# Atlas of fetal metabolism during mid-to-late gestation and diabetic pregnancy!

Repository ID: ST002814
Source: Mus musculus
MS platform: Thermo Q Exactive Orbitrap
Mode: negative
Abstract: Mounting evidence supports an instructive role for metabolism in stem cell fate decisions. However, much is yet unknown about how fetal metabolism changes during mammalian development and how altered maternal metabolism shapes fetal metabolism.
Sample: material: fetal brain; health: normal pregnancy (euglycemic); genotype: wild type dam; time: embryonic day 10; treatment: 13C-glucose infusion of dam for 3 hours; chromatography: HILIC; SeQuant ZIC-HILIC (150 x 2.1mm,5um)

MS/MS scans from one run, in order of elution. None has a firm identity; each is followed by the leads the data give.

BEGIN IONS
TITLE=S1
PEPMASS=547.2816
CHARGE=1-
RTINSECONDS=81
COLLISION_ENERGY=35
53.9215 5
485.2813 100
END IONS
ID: Formula candidates: C30H44O7P- 0.59. If right, neutral C30H45O7P, [M-H]-.

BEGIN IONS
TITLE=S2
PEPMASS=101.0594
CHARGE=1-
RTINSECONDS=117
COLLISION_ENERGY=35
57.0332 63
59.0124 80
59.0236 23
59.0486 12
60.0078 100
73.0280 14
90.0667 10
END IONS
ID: Neutral losses: C2H4 to 73.0280, C2H2O to 59.0486, C3H6 to 59.0124.

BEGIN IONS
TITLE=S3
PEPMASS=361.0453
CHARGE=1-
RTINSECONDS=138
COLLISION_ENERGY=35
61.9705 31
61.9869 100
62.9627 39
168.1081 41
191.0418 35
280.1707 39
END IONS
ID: Likely inorganic or metal-containing ion. This scan alone may not settle the call.

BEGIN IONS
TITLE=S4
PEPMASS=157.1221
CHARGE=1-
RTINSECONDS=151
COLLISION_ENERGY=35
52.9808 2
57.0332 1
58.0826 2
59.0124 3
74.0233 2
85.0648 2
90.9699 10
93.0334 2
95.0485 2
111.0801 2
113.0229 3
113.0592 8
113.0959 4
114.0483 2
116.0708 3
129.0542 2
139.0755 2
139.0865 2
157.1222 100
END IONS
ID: Ion formula probably C9H17O2-. This spectrum alone may not be enough to confirm it.

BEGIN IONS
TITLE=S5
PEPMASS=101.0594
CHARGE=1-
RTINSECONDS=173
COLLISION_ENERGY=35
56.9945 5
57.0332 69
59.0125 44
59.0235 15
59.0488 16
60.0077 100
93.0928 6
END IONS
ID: Neutral losses: C2H2O to 59.0488, C3H6 to 59.0125.

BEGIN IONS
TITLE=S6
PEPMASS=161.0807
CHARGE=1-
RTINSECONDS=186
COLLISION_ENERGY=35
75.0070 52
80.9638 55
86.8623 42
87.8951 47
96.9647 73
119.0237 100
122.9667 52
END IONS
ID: Ion formula probably C7H13O4-. Another ion of the same compound would help confirm this. Much of the strong signal is not assigned to this ion. The spectrum may be mixed.

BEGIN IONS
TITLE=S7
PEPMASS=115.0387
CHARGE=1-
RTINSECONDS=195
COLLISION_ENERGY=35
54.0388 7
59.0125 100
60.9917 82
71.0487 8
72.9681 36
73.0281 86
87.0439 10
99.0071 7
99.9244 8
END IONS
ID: Neutral losses: C2H2O to 73.0281. The spectrum may be mixed.

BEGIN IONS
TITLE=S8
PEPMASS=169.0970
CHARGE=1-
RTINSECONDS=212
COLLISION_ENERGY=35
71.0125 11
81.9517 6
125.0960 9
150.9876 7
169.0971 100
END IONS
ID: Ion formula probably C8H13N2O2-. This spectrum alone may not be enough to confirm it.

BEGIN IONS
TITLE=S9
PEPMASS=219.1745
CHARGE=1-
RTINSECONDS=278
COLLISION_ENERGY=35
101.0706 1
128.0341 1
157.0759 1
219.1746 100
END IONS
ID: Ion formula probably C15H23O-. This scan alone may not settle the call.

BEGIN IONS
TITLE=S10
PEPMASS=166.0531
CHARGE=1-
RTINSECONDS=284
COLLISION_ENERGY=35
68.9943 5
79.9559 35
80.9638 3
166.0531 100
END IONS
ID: Likely inorganic or metal-containing ion. This scan alone may not settle the call.

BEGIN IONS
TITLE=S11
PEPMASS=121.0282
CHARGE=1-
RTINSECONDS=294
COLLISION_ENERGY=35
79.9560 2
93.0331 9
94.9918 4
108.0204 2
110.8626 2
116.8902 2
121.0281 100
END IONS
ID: Neutral losses: CO to 93.0331. Small ions: 108.0204 C4H2N3O-.

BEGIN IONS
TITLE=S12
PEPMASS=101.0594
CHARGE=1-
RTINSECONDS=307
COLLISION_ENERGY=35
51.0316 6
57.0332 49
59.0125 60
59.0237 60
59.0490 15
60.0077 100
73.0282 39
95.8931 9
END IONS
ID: Neutral losses: C2H4 to 73.0282, C3H6 to 59.0125. The spectrum may be mixed.

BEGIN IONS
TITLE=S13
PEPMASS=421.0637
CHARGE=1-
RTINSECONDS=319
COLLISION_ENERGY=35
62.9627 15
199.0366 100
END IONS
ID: Formula candidates: C14H18N2O11P- 0.08.

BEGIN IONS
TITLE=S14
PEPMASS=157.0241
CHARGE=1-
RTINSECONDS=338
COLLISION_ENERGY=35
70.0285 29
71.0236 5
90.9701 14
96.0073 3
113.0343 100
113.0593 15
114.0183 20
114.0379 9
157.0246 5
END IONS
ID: Neutral losses: HNCO to 114.0183, CO2 to 113.0343.

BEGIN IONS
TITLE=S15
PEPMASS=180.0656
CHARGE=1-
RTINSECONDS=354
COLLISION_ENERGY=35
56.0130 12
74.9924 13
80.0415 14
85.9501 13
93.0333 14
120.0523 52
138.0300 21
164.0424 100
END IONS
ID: Ion formula probably C9H10NO3-. This scan alone may not settle the call. Much of the strong signal is not assigned to this ion.

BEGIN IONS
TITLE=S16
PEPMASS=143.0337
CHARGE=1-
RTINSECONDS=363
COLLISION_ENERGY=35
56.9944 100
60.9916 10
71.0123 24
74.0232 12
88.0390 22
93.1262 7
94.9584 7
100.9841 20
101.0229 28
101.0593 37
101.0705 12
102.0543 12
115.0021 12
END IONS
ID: No annotation. The spectrum may be mixed.

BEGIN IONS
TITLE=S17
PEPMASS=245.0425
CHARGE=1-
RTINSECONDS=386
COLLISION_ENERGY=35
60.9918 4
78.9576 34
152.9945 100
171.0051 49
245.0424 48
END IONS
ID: Ion formula probably C6H14O8P-. This spectrum alone may not be enough to confirm it.

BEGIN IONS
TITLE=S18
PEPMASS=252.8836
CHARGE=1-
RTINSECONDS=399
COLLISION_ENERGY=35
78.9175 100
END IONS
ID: Likely inorganic or metal-containing ion. This scan alone may not settle the call.

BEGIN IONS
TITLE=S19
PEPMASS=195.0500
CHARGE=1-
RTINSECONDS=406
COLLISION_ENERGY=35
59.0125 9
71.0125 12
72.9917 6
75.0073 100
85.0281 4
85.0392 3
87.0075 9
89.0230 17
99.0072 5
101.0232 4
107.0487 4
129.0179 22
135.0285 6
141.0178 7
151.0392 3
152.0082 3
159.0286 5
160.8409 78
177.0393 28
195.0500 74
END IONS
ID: The ion is C6H11O7-.
